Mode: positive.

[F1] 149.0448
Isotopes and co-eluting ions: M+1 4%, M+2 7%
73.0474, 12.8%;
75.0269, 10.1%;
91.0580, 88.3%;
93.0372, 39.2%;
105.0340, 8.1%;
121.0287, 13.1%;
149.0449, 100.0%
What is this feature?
Tentative composition C5H9O5+. Another ion of the same compound would help confirm this. RT = 101 s

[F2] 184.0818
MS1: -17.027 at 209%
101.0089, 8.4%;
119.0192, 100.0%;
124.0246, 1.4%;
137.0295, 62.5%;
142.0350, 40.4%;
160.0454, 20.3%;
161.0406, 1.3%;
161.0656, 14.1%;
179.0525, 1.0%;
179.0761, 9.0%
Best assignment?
Probably not a sample metabolite as such: magnesium adduct ion, MgC7H14NO3+. RT = 101 s

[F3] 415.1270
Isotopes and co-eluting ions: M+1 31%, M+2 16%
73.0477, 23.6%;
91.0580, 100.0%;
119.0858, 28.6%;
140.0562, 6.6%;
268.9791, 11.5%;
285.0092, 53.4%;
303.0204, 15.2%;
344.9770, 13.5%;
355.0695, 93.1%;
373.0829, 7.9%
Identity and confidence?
Reads as siloxane background ion. RT = 101 s

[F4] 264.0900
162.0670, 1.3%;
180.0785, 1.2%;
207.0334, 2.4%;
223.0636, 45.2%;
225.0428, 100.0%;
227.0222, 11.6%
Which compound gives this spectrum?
Reads as siloxane background ion. RT = 101 s

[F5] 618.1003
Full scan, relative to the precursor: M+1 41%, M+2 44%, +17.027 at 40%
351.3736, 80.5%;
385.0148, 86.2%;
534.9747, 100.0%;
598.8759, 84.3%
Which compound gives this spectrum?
Reads as inorganic or metal-containing ion. A better scan would help confirm this. RT = 101 s

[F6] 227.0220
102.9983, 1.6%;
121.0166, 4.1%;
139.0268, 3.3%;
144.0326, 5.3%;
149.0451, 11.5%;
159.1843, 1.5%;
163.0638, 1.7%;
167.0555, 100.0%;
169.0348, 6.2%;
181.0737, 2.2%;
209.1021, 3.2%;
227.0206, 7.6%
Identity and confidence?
Reads as siloxane background ion. RT = 102 s

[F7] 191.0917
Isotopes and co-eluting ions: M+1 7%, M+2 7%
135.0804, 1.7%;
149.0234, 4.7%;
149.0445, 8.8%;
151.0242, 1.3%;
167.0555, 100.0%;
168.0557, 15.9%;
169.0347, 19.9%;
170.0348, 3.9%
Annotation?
Reads as siloxane background ion. RT = 102 s

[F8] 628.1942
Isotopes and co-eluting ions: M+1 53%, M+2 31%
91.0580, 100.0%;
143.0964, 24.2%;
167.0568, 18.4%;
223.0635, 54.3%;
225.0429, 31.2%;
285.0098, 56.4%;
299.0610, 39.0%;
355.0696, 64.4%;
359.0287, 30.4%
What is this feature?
Reads as siloxane background ion. RT = 103 s

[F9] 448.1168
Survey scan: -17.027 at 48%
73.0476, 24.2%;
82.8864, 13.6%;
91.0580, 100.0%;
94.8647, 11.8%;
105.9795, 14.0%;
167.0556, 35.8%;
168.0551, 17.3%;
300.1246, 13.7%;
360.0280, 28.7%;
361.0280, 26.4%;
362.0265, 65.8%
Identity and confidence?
Reads as metal adduct ion. RT = 103 s

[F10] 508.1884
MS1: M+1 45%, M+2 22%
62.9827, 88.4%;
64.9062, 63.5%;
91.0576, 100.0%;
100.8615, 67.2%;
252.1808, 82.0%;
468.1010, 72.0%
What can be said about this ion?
Reads as siloxane background ion. A better scan would help confirm this. RT = 103 s

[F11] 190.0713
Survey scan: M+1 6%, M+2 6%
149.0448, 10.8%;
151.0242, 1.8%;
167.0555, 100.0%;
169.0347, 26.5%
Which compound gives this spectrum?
Reads as siloxane background ion. RT = 103 s

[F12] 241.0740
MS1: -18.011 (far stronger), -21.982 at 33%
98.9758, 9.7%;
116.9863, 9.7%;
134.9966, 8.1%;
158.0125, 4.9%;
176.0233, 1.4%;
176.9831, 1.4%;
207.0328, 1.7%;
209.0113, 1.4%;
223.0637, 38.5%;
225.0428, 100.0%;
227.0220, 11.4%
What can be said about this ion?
Reads as siloxane background ion. RT = 104 s

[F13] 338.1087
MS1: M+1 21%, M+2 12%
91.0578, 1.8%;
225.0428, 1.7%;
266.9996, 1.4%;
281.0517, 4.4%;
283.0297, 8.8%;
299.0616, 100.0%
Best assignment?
Reads as siloxane background ion. RT = 104 s

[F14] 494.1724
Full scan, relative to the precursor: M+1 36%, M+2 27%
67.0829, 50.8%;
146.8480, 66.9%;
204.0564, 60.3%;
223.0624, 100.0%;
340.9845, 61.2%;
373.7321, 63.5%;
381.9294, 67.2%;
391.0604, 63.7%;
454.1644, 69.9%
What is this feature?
Reads as siloxane background ion. A better scan would help confirm this. RT = 104 s

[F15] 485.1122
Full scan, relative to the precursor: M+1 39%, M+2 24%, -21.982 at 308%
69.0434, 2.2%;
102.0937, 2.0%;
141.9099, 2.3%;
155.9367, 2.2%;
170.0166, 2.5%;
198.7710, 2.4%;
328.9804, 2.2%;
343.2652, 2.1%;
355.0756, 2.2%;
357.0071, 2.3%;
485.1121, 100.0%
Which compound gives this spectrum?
Tentative composition C23H21F3N2NaO3S+. Another ion of the same compound would help confirm this. RT = 105 s

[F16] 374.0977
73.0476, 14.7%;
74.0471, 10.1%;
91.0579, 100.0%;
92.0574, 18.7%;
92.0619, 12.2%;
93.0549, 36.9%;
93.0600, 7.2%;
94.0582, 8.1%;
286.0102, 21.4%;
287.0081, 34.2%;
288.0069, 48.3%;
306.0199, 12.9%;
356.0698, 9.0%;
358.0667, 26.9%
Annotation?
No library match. Formula candidates: C15H18F2N3O4S+ (score 0.67, explains 54%). Top candidate: [M+H]+ of C15H17F2N3O4S. If C15H18F2N3O4S+: fragments: 358.0667 C14H14F2N3O4S+, 286.0102 C10H6F2N3O3S+, 93.0549 C3H9O3+, 91.0579 C4H11S+. RT = 105 s

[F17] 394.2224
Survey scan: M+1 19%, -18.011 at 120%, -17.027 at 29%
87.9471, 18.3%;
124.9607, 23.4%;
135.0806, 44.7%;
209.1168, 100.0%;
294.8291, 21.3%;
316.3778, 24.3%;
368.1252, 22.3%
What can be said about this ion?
Tentative composition C21H32NO6+. RT = 105 s

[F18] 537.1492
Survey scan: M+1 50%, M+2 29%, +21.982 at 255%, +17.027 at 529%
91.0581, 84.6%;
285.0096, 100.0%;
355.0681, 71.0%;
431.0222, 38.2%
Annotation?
Reads as siloxane background ion. RT = 105 s

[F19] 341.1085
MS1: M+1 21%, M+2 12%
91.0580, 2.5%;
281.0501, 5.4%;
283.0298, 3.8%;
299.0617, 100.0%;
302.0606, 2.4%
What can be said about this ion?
Reads as siloxane background ion. RT = 106 s

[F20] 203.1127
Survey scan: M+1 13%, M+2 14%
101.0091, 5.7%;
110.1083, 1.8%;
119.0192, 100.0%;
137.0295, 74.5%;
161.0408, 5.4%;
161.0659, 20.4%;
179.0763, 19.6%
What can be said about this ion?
Probably not a sample metabolite as such: magnesium adduct ion, MgC8H19O4+. RT = 106 s

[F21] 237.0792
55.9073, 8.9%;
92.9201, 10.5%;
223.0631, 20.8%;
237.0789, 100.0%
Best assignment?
Reads as siloxane background ion. A better scan would help confirm this. RT = 106 s

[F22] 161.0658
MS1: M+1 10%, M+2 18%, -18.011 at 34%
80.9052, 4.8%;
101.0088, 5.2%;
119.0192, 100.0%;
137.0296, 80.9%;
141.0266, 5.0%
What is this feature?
Probably not a sample metabolite as such: magnesium adduct ion, MgC5H13O4+. RT = 107 s

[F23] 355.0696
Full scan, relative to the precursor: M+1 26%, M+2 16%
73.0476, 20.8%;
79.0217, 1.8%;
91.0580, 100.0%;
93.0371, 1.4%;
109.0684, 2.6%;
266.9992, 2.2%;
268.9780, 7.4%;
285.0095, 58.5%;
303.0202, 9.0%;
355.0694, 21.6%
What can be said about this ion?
Reads as siloxane background ion. RT = 107 s

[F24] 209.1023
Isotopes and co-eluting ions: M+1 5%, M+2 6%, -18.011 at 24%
135.0807, 4.1%;
149.0449, 9.3% C5H9O5+;
167.0555, 100.0% C5H11O6+;
169.0347, 5.4%;
209.1021, 8.6% precursor
Which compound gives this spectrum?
Tentative composition C8H17O6+. RT = 107 s.
Structure candidates for C8H16O6 [M+H]+, most likely first: propan-2-yl (2S,3R,4R)-2,3,4,5-tetrahydroxypentanoate, CC(C)OC(=O)C(O)C(O)C(O)CO 19%; none of these 81%

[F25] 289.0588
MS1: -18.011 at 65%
82.8860, 23.7%;
229.0010, 79.9% C8H6ClN2O4+;
229.0205, 36.1%;
247.0118, 100.0% C8H8ClN2O5+
Identity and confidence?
Tentative composition C11H14ClN2O5+. A better scan would help confirm this. RT = 107 s

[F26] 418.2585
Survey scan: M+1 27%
79.9097, 30.0%;
135.0807, 39.2% C9H11O+;
191.1073, 100.0% C12H15O2+;
202.8118, 35.8%;
209.1176, 51.9% C12H17O3+;
211.9734, 35.2%;
352.6947, 37.3%;
366.9201, 35.7%
What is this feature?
Tentative composition C24H36NO5+. RT = 108 s

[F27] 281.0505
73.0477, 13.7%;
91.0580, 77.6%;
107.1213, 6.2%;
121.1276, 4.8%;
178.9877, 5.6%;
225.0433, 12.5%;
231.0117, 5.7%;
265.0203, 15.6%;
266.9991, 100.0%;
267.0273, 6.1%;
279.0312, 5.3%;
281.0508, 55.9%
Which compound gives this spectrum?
Reads as siloxane background ion. RT = 108 s

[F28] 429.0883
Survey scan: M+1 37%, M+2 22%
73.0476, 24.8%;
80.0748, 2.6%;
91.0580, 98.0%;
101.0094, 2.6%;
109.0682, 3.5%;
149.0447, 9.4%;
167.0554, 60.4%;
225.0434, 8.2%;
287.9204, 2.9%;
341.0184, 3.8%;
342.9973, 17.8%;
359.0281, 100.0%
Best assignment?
Reads as siloxane background ion. RT = 108 s

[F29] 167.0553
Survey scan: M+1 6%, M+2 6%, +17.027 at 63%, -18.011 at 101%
91.0577, 0.9%;
97.8976, 0.5%;
121.0167, 1.9%;
133.0133, 0.5% C4H5O5+;
139.0271, 1.1%;
144.0326, 3.8%;
149.0242, 1.1%;
149.0449, 11.9% C5H9O5+;
151.0243, 2.2% C4H7O6+;
162.0427, 0.7%;
167.0554, 100.0% precursor
What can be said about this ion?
Tentatively Xylonic acid, O=C(O)C(O)C(O)C(O)CO (C5H10O6, [M+H]+). RT = 108 s.
Structure candidates for C5H10O6 [M+H]+, most likely first: Xylonic acid, O=C(O)C(O)C(O)C(O)CO 70%; none of these 30%

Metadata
Source: Homo sapiens
MS platform: Thermo Scientific Q Exactive Orbitrap
This injection: time: run-in start (before transplantation); clinical group: secondary progressive multiple sclerosis; material: cerebrospinal fluid; method: lipidomics positive mode; treatment: intracerebroventricular transplantation of allogeneic neural stem cells; time group: START
Dataset: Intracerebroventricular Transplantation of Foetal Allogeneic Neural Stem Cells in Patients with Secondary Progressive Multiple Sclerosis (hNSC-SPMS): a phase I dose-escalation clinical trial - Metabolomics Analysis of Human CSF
